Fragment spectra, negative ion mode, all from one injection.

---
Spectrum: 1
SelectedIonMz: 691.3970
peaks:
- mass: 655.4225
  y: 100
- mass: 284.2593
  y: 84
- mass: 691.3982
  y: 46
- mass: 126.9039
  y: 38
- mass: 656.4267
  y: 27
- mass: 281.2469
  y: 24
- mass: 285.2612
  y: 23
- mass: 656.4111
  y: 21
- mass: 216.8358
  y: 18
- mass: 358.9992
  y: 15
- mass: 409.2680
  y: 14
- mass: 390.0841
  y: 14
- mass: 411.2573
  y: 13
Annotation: Best ion formula, uncertain: C39H60ClO8-. This ion alone may not settle the call. Retention 9.1 min.

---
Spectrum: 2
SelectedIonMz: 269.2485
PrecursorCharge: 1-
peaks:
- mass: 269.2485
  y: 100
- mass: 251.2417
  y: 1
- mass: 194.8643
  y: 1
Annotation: Composition C17H33O2-; not identified further. This scan alone may not settle the call. Retention 9.4 min.

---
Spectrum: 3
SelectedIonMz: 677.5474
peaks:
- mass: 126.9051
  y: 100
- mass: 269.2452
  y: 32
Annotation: Likely inorganic or metal-containing ion. This scan alone may not settle the call. Retention 9.3 min.

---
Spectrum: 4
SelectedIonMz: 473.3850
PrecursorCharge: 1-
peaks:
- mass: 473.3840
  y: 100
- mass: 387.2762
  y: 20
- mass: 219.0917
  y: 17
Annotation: Best ion formula, uncertain: C27H53O6-. This ion alone may not settle the call. Retention 9.4 min.
Fragment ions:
- m/z 387.2762 C21H39O6-
- m/z 473.3840 C27H53O6- (precursor)

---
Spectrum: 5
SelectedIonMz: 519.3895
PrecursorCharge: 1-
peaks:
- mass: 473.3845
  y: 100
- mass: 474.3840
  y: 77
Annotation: Best ion formula, uncertain: C28H55O8-. Retention 9.3 min.
Fragment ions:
- m/z 473.3845 C27H53O6-

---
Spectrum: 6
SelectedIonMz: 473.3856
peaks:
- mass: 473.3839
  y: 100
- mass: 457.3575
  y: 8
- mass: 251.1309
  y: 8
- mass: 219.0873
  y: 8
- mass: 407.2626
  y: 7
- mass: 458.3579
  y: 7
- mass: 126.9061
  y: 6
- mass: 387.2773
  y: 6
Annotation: Best ion formula, uncertain: C27H53O6-. This scan alone may not settle the call. Retention 9.0 min.

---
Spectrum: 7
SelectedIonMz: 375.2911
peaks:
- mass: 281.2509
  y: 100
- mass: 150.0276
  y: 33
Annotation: Composition C24H39O3-; not identified further. This ion alone may not settle the call. Retention 9.1 min.

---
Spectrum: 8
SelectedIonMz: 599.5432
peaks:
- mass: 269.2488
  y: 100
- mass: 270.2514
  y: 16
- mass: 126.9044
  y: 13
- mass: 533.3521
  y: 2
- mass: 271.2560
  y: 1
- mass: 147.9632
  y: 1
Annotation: Tentative formulas, best first: C40H71O3-, score 0.25. Retention 9.4 min.

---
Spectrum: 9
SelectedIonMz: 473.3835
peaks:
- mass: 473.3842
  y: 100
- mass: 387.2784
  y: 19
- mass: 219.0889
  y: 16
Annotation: Best ion formula, uncertain: C27H53O6-. This ion alone may not settle the call. Retention 9.1 min.

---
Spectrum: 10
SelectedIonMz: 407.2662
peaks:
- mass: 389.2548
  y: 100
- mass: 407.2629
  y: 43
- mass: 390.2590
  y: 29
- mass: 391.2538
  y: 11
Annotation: Best ion formula, uncertain: C20H39O8-. This scan alone may not settle the call. Retention 9.0 min.
Fragment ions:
- m/z 389.2548 C20H37O7-
- m/z 407.2629 C20H39O8- (precursor)

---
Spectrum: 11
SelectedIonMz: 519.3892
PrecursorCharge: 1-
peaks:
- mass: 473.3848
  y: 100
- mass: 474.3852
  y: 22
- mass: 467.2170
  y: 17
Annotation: Composition C28H55O8-; not identified further. This scan alone may not settle the call. Retention 9.1 min.
Fragment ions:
- m/z 473.3848 C27H53O6-

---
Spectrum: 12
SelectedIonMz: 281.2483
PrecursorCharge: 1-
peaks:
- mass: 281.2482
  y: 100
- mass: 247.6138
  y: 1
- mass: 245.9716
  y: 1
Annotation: Composition C18H33O2-; not identified further. This scan alone may not settle the call. Retention 9.2 min.

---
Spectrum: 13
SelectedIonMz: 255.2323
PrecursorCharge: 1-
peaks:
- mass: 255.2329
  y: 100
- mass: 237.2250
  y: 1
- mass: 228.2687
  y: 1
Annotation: Composition C16H31O2-; not identified further. This scan alone may not settle the call. Retention 9.0 min.

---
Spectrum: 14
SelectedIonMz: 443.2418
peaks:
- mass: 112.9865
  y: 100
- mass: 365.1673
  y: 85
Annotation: Best ion formula, uncertain: C20H40ClO8-. This ion alone may not settle the call. Much of the strong signal is not assigned to this ion. Retention 9.0 min.

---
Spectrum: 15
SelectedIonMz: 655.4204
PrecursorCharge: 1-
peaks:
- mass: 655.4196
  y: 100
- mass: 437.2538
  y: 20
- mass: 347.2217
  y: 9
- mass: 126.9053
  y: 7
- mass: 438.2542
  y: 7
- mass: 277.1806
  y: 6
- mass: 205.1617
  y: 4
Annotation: Likely formula C39H60O8 ([M-H]-, ion C39H59O8-). Retention 9.2 min.
Chance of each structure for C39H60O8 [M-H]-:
- CC(C)(C)c1cc(CCC(=O)OCC(CO)(CO)COC(=O)CCc2cc(C(C)(C)C)c(O)c(C(C)(C)C)c2)cc(C(C)(C)C)c1O (0.46)
- CC(COCOC(=O)CCc1cc(C(C)(C)C)c(O)c(C(C)(C)C)c1)OCOC(=O)CCc1cc(C(C)(C)C)c(O)c(C(C)(C)C)c1 (0.05)
- CC(C)(C)c1cc(CCC(=O)OCC(C)(COC(=O)CCc2cc(C(C)(C)C)c(O)c(C(C)(C)C)c2)C(O)O)cc(C(C)(C)C)c1O (0.05)
- CC(C)(C)c1cc(CCC(=O)OCOCCCOCOC(=O)CCc2cc(C(C)(C)C)c(O)c(C(C)(C)C)c2)cc(C(C)(C)C)c1O (0.04)
- other (0.40)
Fragment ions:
- m/z 277.1806 C17H25O3-
- m/z 347.2217 C21H31O4-
- m/z 437.2538 C24H37O7-
- m/z 655.4196 C39H59O8- (precursor)

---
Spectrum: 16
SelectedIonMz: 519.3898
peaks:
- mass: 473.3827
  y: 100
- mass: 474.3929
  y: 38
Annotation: Best ion formula, uncertain: C28H55O8-. Retention 8.9 min.

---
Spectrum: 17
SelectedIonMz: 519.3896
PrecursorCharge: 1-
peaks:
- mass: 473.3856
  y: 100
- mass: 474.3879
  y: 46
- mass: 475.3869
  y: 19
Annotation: Composition C28H55O8-; not identified further. This scan alone may not settle the call. Retention 9.2 min.
Fragment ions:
- m/z 473.3856 C27H53O6-

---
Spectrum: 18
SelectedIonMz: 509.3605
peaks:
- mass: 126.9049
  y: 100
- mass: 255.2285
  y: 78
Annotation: Best ion formula, uncertain: C27H54ClO6-. This ion alone may not settle the call. Much of the strong signal is not assigned to this ion. Retention 9.1 min.

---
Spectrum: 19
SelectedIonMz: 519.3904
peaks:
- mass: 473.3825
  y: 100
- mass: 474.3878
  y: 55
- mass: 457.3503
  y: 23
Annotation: Composition C28H55O8-; not identified further. This scan alone may not settle the call. Retention 9.0 min.

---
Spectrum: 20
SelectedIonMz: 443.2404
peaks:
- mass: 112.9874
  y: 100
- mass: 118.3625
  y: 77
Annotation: Best ion formula, uncertain: C24H40ClO3S-. This ion alone may not settle the call. Much of the strong signal is not assigned to this ion. Retention 9.3 min.

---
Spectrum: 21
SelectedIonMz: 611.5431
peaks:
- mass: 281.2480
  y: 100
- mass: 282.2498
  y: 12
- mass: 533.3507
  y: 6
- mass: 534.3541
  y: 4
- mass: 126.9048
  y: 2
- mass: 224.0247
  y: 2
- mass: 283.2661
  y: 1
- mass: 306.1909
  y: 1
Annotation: Tentative formulas, best first: C41H71O3-, score 0.47. Retention 9.2 min.

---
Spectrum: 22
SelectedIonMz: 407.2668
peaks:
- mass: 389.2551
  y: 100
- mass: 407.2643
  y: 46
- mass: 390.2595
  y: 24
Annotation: Best ion formula, uncertain: C20H39O8-. This scan alone may not settle the call. Retention 9.4 min.
Fragment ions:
- m/z 389.2551 C20H37O7-
- m/z 407.2643 C20H39O8- (precursor)

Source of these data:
Source: Asparagopsis taxiformis
Mass spectrometer: Bruker timsTOF
Sampling year: 2021
Material: gametophyte thalli
Time: Summer
Run details: sample source: sample; temp: 29; fractiontype: B'
Title: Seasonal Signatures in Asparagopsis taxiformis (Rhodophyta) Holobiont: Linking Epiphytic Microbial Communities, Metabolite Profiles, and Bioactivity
